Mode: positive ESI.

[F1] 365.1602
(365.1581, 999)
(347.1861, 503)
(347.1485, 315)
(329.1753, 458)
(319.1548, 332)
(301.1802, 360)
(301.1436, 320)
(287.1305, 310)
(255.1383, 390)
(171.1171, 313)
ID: C19H25O7+; most likely C19H24O7 as [M+H]+. No structure assigned. tR 6.8 min.
Candidates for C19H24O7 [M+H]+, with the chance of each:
  Nagilactone B, CC(C)c1oc(=O)cc2c1C(O)C1OC(=O)C3(C)CC(O)C(O)C2(C)C13, p=4%
  CC1C2OC(=O)C1C1(C)C(=O)C=C3C4(C)OC4C(O)C(O)C3(C)C1C2O, p=3%
  COC(=O)C1C2C3(C)CC(O)C(O)C2(OC3=O)C2CCC3CC12CC3=O, p=3%
  something else, p=90%
Annotated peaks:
  171.1171 C13H15+
  255.1383 C17H19O2+
  301.1436 C18H21O4+
  319.1548 C18H23O5+
  347.1485 C19H23O6+
  365.1581 precursor

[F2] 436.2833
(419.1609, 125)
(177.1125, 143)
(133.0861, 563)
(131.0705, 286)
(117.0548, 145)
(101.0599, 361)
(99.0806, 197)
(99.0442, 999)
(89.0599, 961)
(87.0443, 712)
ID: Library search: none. Tentative formulas, best first: C21H43NO6P+ (score 0.58, explains 77%). If right, neutral C21H42NO6P, [M+H]+. Under C21H43NO6P+: fragment formulas: 131.0705 C6H11O3+, 117.0548 C5H9O3+, 101.0599 C5H9O2+, 99.0806 C6H11O+, 99.0442 C5H7O2+, 87.0443 C4H7O2+. tR 6.8 min.

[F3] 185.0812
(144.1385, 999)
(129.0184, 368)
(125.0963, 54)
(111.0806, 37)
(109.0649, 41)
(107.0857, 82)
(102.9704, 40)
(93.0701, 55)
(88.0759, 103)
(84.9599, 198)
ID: Best ion formula, uncertain: C9H13O4+. May be an in-source fragment. Some main peaks are unassigned, so the spectrum may be mixed. tR 6.8 min.

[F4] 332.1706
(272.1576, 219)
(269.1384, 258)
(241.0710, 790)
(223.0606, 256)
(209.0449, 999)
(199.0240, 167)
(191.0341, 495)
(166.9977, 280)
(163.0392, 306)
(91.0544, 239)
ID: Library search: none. Formula: undetermined. Small ions: 91.0544 C7H7+. Commonly read as 91.0544 (benzyl or tropylium), though other structures fit. tR 6.9 min.

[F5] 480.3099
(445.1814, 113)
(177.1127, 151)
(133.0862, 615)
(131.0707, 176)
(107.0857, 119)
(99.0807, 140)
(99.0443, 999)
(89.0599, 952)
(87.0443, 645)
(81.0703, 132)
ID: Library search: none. Tentative formulas, best first: C23H47NO7P+ (score 0.27, explains 82%). Small ions: 133.0862 C6H13O3+, 131.0707 C6H11O3+, 107.0857 C8H11+, 99.0807 C6H11O+, 99.0443 C5H7O2+, 89.0599 C4H9O2+, 87.0443 C4H7O2+, 81.0703 C6H9+. Commonly read as 133.0862 (polyethylene glycol unit), 89.0599 (polyethylene glycol unit), though other structures fit. tR 7.0 min.

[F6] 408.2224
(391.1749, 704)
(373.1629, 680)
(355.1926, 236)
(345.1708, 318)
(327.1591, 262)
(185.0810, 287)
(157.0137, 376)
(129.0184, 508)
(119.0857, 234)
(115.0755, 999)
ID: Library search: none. Formula: undetermined. Small ions: 157.0137 C6H5O5+, 129.0184 C5H5O4+, 119.0857 C9H11+, 115.0755 C6H11O2+. tR 7.0 min.

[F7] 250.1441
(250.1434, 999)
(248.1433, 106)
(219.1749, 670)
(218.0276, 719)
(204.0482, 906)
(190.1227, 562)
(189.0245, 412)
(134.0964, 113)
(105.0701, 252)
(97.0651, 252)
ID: Ion formula C14H20NO3+; adduct and structure open. tR 7.1 min.

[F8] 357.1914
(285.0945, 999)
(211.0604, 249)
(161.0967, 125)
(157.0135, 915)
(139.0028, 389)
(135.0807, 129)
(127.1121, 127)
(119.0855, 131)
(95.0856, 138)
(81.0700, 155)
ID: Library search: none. Formula: undetermined. Small ions: 157.0135 C6H5O5+, 135.0807 C9H11O+, 127.1121 C8H15O+, 119.0855 C9H11+, 95.0856 C7H11+, 81.0700 C6H9+. tR 7.1 min.

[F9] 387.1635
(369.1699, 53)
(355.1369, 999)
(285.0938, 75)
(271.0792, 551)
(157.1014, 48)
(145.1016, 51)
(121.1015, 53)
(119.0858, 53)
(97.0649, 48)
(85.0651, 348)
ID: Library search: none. Tentative formulas, best first: C22H27O4S+ (score 0.71, explains 93%); C16H28NaO9+ (score 0.25, explains 89%). Under C22H27O4S+: fragment formulas: 355.1369 C21H23O3S+, 285.0938 C17H17O2S+, 271.0792 C16H15O2S+, 157.1014 C12H13+, 145.1016 C11H13+, 121.1015 C9H13+, 119.0858 C9H11+, 97.0649 C6H9O+, 85.0651 C5H9O+. Neutral losses: CH4O to 355.1369. tR 7.2 min.

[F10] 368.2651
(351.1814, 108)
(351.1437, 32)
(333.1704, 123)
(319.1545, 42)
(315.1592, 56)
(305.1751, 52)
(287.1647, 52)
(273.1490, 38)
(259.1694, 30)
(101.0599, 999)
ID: C17H38NO7+; most likely C17H34O7 as [M+NH4]+. No structure assigned. tR 7.2 min.
Annotated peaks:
  101.0599 C5H9O2+

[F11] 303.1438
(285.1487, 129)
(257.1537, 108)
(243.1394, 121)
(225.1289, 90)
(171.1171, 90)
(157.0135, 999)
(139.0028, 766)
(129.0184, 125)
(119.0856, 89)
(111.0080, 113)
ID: C14H23O7+; most likely C14H22O7 as [M+H]+. No structure assigned. Class: Carboxylic acids and derivatives. tR 7.2 min.
Annotated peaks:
  111.0080 C5H3O3+
  119.0856 C9H11+
  129.0184 C5H5O4+
  157.0135 C6H5O5+
  171.1171 C13H15+

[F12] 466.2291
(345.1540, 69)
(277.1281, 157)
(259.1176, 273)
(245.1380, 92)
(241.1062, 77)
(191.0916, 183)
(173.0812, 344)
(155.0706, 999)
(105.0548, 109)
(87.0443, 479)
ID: [M+NH4]+ of C20H32O11, probably CC(O)CC(=O)OC(C)CC(=O)OC(C)CC(=O)OC(C)CC(=O)OC(C)CC(=O)O. tR 7.2 min.
Candidates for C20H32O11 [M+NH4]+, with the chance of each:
  CC(O)CC(=O)OC(C)CC(=O)OC(C)CC(=O)OC(C)CC(=O)OC(C)CC(=O)O, p=72%
  something else, p=28%
Annotated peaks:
  87.0443 C4H7O2+
  105.0548 C4H9O3+
  155.0706 C8H11O3+
  173.0812 C8H13O4+
  191.0916 C8H15O5+
  245.1380 C12H21O5+
  259.1176 C12H19O6+
  277.1281 C12H21O7+
  345.1540 C16H25O8+

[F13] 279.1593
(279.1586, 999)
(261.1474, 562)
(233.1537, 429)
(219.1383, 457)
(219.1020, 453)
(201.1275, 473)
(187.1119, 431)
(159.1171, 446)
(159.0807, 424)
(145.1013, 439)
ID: Ion formula C16H23O4+; adduct and structure open. tR 7.3 min.
Annotated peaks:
  145.1013 C11H13+
  159.0807 C11H11O+
  159.1171 C12H15+
  187.1119 C13H15O+
  201.1275 C14H17O+
  219.1020 C13H15O3+
  219.1383 C14H19O2+
  233.1537 C15H21O2+
  279.1586 precursor

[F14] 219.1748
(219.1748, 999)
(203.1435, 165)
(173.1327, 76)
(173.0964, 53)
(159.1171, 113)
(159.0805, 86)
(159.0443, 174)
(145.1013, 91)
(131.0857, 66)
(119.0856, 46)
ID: Ion formula C15H23O+; adduct and structure open. tR 7.3 min.
Annotated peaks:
  119.0856 C9H11+
  131.0857 C10H11+
  145.1013 C11H13+
  159.1171 C12H15+
  173.1327 C13H17+
  203.1435 C14H19O+
  219.1748 precursor

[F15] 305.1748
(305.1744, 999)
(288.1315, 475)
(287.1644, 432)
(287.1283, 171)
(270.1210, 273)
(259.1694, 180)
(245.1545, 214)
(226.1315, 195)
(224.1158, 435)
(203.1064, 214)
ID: Ion formula C18H25O4+; adduct and structure open. tR 7.4 min.
Annotated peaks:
  203.1064 C13H15O2+
  245.1545 C16H21O2+
  259.1694 C17H23O2+
  287.1644 C18H23O3+
  305.1744 precursor

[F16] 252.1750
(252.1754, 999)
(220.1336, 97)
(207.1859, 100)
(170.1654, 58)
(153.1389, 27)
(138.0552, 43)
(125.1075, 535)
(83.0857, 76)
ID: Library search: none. Formula: undetermined. tR 7.5 min.

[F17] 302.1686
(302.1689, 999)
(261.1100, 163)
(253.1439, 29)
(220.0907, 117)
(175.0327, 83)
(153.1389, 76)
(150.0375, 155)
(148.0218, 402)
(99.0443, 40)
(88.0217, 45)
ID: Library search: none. Formula: undetermined. Small ions: 99.0443 C5H7O2+. tR 7.5 min.

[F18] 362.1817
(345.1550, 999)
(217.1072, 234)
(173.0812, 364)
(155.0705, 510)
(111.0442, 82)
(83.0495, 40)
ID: [M+NH4]+ of C16H24O8; best candidate, uncertain: 1,4,11,14-tetraoxacycloicosane-5,10,15,20-tetrone, O=C1CCCCC(=O)OCCOC(=O)CCCCC(=O)OCCO1. Class: Carboxylic acids and derivatives. tR 7.5 min.
Candidates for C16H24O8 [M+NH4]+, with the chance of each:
  1,4,11,14-tetraoxacycloicosane-5,10,15,20-tetrone, O=C1CCCCC(=O)OCCOC(=O)CCCCC(=O)OCCO1, p=54%
  1,6,11,16-tetraoxacycloicosane-2,5,12,15-tetrone, O=C1CCC(=O)OCCCCOC(=O)CCC(=O)OCCCCO1, p=3%
  something else, p=43%
Annotated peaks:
  111.0442 C6H7O2+
  155.0705 C8H11O3+
  173.0812 C8H13O4+
  217.1072 C10H17O5+
  345.1550 C16H25O8+

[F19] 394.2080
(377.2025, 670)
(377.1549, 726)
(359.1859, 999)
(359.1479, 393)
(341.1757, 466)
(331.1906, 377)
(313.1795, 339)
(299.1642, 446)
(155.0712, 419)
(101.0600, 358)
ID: Ion formula C17H32NO9+; adduct and structure open. A better scan would help confirm this. Some main peaks are unassigned, so the spectrum may be mixed. tR 7.5 min.

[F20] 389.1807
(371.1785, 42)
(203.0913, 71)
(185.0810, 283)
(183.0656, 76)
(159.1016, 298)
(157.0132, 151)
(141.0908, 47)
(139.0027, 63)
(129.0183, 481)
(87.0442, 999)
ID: C18H29O9+; most likely C18H28O9 as [M+H]+. No structure assigned. tR 7.8 min.
Annotated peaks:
  87.0442 C4H7O2+
  129.0183 C5H5O4+
  141.0908 C8H13O2+
  157.0132 C6H5O5+
  159.1016 C8H15O3+
  183.0656 C9H11O4+
  185.0810 C9H13O4+
  203.0913 C9H15O5+

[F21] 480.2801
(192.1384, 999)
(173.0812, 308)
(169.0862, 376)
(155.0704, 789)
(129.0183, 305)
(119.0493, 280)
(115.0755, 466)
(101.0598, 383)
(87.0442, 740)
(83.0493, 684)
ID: Best ion formula, uncertain: C22H42NO10+. A better scan would help confirm this. tR 7.8 min.
Annotated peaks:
  83.0493 C5H7O+
  87.0442 C4H7O2+
  101.0598 C5H9O2+
  115.0755 C6H11O2+
  119.0493 C8H7O+
  129.0183 C5H5O4+
  155.0704 C8H11O3+
  169.0862 C9H13O3+
  173.0812 C8H13O4+
  192.1384 C12H18NO+

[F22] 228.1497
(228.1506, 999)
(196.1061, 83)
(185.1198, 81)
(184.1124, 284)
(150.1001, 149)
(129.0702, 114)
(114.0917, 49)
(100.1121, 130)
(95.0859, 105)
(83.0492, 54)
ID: Best ion formula, uncertain: C14H18N3+. tR 7.9 min.
Annotated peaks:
  95.0859 C7H11+
  100.1121 C6H14N+
  129.0702 C10H9+
  184.1124 C13H14N+
  185.1198 C13H15N+•
  228.1506 precursor

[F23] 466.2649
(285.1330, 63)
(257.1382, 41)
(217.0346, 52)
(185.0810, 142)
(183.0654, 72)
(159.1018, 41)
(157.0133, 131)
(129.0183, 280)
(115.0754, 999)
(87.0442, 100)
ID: C21H40NO10+; most likely C21H36O10 as [M+NH4]+. No structure assigned. Class: Carboxylic acids and derivatives. tR 7.9 min.
Annotated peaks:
  87.0442 C4H7O2+
  115.0754 C6H11O2+
  129.0183 C5H5O4+
  157.0133 C6H5O5+
  159.1018 C8H15O3+
  183.0654 C9H11O4+
  185.0810 C9H13O4+
  217.0346 C8H9O7+
  257.1382 C13H21O5+

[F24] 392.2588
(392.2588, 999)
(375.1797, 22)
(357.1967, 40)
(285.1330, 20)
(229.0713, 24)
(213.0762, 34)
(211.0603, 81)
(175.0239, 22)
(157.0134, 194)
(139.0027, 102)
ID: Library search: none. Formula: undetermined. Small ions: 157.0134 C6H5O5+. tR 8.0 min.

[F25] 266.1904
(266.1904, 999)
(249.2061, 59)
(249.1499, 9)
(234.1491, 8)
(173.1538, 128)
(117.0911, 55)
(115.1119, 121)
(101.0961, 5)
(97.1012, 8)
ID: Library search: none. Formula: undetermined. Small ions: 173.1538 C10H21O2+, 117.0911 C6H13O2+, 115.1119 C7H15O+. tR 8.0 min.

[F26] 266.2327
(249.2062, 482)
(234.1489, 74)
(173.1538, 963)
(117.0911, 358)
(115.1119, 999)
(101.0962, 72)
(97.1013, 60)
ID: [M+NH4]+ of C13H28O4, probably Tri(propylene glycol) butyl ether, CCCCOCC(C)OCC(C)OCC(C)O. Class: Organooxygen compounds. tR 8.1 min.
Candidates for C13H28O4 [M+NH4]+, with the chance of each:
  Tri(propylene glycol) butyl ether, CCCCOCC(C)OCC(C)OCC(C)O, p=71%
  3-[3-(3-butoxypropoxy)propoxy]propan-1-ol, CCCCOCCCOCCCOCCCO, p=8%
  something else, p=21%
Annotated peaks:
  97.1013 C7H13+
  101.0962 C6H13O+
  115.1119 C7H15O+
  117.0911 C6H13O2+
  173.1538 C10H21O2+
  249.2062 C13H29O4+

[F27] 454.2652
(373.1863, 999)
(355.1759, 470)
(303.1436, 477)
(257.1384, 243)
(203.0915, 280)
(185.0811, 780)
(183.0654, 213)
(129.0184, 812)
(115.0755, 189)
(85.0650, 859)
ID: Best ion formula, uncertain: C20H40NO10+. tR 8.1 min.
Annotated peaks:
  85.0650 C5H9O+
  115.0755 C6H11O2+
  129.0184 C5H5O4+
  183.0654 C9H11O4+
  185.0811 C9H13O4+
  203.0915 C9H15O5+
  355.1759 C18H27O7+
  373.1863 C18H29O8+

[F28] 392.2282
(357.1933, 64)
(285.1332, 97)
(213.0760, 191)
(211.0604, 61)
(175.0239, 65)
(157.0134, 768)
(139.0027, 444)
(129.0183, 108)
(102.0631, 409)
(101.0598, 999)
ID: Best ion formula, uncertain: C18H34NO8+. tR 8.3 min.
Annotated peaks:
  101.0598 C5H9O2+
  129.0183 C5H5O4+
  157.0134 C6H5O5+
  175.0239 C6H7O6+
  211.0604 C10H11O5+
  213.0760 C10H13O5+

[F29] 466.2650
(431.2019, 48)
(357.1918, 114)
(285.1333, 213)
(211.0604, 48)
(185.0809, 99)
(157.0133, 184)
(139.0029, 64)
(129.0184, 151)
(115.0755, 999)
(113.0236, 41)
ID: C21H40NO10+; most likely C21H36O10 as [M+NH4]+. No structure assigned. tR 8.3 min.
Annotated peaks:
  113.0236 C5H5O3+
  115.0755 C6H11O2+
  129.0184 C5H5O4+
  157.0133 C6H5O5+
  185.0809 C9H13O4+
  211.0604 C10H11O5+
  357.1918 C18H29O7+

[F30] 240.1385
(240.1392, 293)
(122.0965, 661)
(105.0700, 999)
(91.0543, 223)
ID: [M+H]+ of C16H17NO, probably 2-phenyl-N-(2-phenylethyl)acetamide, O=C(Cc1ccccc1)NCCc1ccccc1. tR 8.4 min.
Candidates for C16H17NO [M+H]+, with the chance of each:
  2-phenyl-N-(2-phenylethyl)acetamide, O=C(Cc1ccccc1)NCCc1ccccc1, p=72%
  something else, p=28%
Annotated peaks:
  91.0543 C7H7+ benzyl/tropylium
  105.0700 C8H9+
  122.0965 C8H12N+
  240.1392 precursor

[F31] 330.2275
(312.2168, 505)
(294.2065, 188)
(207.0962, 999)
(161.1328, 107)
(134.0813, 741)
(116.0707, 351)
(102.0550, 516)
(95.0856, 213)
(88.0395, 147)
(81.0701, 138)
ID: C17H32NO5+; most likely C17H31NO5 as [M+H]+. No structure assigned. Class: Carboxylic acids and derivatives. tR 8.6 min.
Annotated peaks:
  81.0701 C6H9+
  88.0395 C3H6NO2+
  95.0856 C7H11+
  102.0550 C4H8NO2+
  116.0707 C5H10NO2+
  134.0813 C5H12NO3+
  161.1328 C12H17+
  294.2065 C17H28NO3+
  312.2168 C17H30NO4+

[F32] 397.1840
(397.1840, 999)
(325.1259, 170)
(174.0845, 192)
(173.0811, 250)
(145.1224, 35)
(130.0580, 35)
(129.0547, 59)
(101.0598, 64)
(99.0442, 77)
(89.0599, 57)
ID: Best ion formula, uncertain: C18H30NaO8+. tR 8.7 min.
Annotated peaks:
  89.0599 C4H9O2+
  99.0442 C5H7O2+
  101.0598 C5H9O2+
  129.0547 C6H9O3+
  145.1224 C8H17O2+
  173.0811 C8H13O4+
  325.1259 C14H22NaO7+
  397.1840 precursor

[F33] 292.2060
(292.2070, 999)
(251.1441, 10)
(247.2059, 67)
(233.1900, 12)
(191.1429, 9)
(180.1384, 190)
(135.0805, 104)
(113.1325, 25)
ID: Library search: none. Formula: undetermined. Small ions: 113.1325 C8H17+. tR 8.7 min.

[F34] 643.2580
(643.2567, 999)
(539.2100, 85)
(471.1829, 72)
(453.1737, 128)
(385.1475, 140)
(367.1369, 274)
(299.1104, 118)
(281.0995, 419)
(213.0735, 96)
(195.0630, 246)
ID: [M+Na]+ of C28H44O15, probably CC(O)CC(=O)OC(C)CC(=O)OC(C)CC(=O)OC(C)CC(=O)OC(C)CC(=O)OC(C)CC(=O)OC(C)CC(=O)O. Class: Carboxylic acids and derivatives. tR 8.8 min.
Candidates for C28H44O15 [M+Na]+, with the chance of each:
  CC(O)CC(=O)OC(C)CC(=O)OC(C)CC(=O)OC(C)CC(=O)OC(C)CC(=O)OC(C)CC(=O)OC(C)CC(=O)O, p=80%
  something else, p=20%
Annotated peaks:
  195.0630 C8H12NaO4+
  213.0735 C8H14NaO5+
  281.0995 C12H18NaO6+
  299.1104 C12H20NaO7+
  367.1369 C16H24NaO8+
  385.1475 C16H26NaO9+
  453.1737 C20H30NaO10+
  471.1829 C20H32NaO11+
  539.2100 C24H36NaO12+
  643.2567 precursor

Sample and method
Source given for the study: Coral reef
Material: seawater exudate (dissolved organic matter)
Setting: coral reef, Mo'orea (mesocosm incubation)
Data set: IIN - Coral Reef Metabolites Moorea
Accession: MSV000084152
